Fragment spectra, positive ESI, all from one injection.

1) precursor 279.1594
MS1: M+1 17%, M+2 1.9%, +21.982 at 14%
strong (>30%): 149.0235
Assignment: Tentatively Dibutyl phthalate, CCCCOC(=O)c1ccccc1C(=O)OCCCC or a related isomer (C16H22O4, [M+H]+). Class: Benzene and substituted derivatives. Confidence 0.62. Retention 9.8 min. Collision energy 30.
Chance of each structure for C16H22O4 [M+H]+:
- Dibutyl phthalate, CCCCOC(=O)c1ccccc1C(=O)OCCCC: 44%
- Diisobutyl phthalate, CC(C)COC(=O)c1ccccc1C(=O)OCC(C)C: 6%
- Octyl hydrogen phthalate, CCCCCCCCOC(=O)c1ccccc1C(=O)O: 5%
- not listed: 45%

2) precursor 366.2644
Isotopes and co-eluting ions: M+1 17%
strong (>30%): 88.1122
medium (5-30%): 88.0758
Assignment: Best ion formula, uncertain: C21H36NO4+. Confidence 0.76. Retention 9.8 min. Collision energy 30.

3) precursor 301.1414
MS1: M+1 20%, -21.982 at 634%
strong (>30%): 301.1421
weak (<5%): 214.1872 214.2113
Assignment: Best ion formula, uncertain: C16H22NaO4+. A better scan would help confirm this. Retention 9.8 min. Collision energy 30.

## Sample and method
Sample origin: Arabidopsis thaliana
Mass spectrometer: Thermo Q Exactive HF hybrid Orbitrap
Material: plant tissue
Method: lipidomics, CSH C18, positive mode
Title: Arabidopsis Nit1 knockout metabolomics
